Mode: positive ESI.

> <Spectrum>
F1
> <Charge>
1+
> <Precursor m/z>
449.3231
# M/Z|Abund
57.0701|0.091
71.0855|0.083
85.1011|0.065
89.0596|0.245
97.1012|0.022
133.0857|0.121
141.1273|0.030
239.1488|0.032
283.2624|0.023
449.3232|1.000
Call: Fragments: 141.1273 C9H17O+, 85.1011 C6H13+, 71.0855 C5H11+, 57.0701 C4H9+. Tentative composition C25H46NaO5+. Elutes at 8.5 min.

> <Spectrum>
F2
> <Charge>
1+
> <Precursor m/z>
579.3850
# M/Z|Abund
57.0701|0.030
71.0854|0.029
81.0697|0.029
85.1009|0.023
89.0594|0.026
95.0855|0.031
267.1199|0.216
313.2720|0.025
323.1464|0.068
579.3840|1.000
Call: Peaks explained: 323.1464 C15H24NaO6+, 267.1199 C12H20NaO5+, 95.0855 C7H11+, 81.0697 C6H9+, 71.0854 C5H11+, 57.0701 C4H9+. Tentative composition C31H56NaO8+. Elutes at 8.5 min.

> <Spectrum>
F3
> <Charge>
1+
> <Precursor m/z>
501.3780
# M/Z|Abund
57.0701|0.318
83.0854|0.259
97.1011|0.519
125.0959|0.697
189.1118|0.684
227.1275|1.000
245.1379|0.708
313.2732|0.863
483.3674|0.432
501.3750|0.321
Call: Neutral losses: H2O to 483.3674. Fragments: 313.2732 C19H37O3+, 245.1379 C12H21O5+, 227.1275 C12H19O4+. Tentative composition C28H53O7+. Elutes at 8.5 min.

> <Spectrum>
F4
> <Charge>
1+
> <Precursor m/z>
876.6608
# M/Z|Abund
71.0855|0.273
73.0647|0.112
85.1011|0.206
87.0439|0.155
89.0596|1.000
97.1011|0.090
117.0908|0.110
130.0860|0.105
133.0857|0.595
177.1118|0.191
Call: Fragments: 133.0857 C6H13O3+, 89.0596 C4H9O2+, 85.1011 C6H13+, 71.0855 C5H11+. [M+NH4]+ of C44H90O15; a weak lead is CCCCCCCCCCCCCCCCOCCOCCOCCOCCOCCOCCOCCOCCOCCOCCOCCOCCOCCOCCO or something close to it. Likely class: Organooxygen compounds. Elutes at 8.6 min.
Ranked candidates for C44H90O15 [M+NH4]+: CCCCCCCCCCCCCCCCOCCOCCOCCOCCOCCOCCOCCOCCOCCOCCOCCOCCOCCOCCO 0.43; none of these 0.57

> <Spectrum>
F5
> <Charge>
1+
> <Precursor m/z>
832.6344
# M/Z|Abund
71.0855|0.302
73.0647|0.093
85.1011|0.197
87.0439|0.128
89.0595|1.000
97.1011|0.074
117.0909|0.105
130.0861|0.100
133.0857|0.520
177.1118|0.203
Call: Main product ions: 177.1118 C8H17O4+, 133.0857 C6H13O3+, 89.0595 C4H9O2+, 71.0855 C5H11+. [M+NH4]+ of C42H86O14; a weak lead is CCCCCCCCCCCCCCCCOCCOCCOCCOCCOCCOCCOCCOCCOCCOCCOCCOCCOCCO or something close to it. Likely class: Organooxygen compounds. Elutes at 8.6 min.
Ranked candidates for C42H86O14 [M+NH4]+: CCCCCCCCCCCCCCCCOCCOCCOCCOCCOCCOCCOCCOCCOCCOCCOCCOCCOCCO 0.56; none of these 0.44

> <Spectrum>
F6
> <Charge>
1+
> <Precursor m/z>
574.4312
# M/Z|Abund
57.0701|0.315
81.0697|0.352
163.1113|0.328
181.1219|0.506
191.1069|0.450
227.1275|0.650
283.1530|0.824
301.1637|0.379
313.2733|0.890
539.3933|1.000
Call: Neutral losses: H2O + NH3 to 539.3933. Main product ions: 539.3933 C31H55O7+, 313.2733 C19H37O3+, 283.1530 C15H23O5+, 227.1275 C12H19O4+, 191.1069 C12H15O2+, 181.1219 C11H17O2+. Tentative composition C31H60NO8+. Elutes at 8.6 min.

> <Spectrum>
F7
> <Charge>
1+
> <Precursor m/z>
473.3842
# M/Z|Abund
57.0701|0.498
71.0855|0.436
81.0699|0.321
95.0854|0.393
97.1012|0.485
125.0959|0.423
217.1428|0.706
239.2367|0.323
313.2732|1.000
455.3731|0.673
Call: Neutral losses: H2O to 455.3731. Fragment formulas: 455.3731 C27H51O5+, 313.2732 C19H37O3+, 217.1428 C11H21O4+, 57.0701 C4H9+. Tentative composition C27H53O6+. Elutes at 8.6 min.

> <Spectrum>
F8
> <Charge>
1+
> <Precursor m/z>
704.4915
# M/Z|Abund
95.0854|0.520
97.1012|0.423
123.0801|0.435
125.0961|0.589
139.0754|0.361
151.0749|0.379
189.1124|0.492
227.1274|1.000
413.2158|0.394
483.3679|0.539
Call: Tentative composition C37H70NO11+. A better scan would help confirm this. Elutes at 8.6 min.

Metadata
Source given for the study: built environment
Mass spectrometer: Q Exactive
Run details: extract: 50% ethanol; setting: research building; material: linoleum surface swab; surface location: floor_Lab; method: C18 positive ESI Q Exactive Plus
Study: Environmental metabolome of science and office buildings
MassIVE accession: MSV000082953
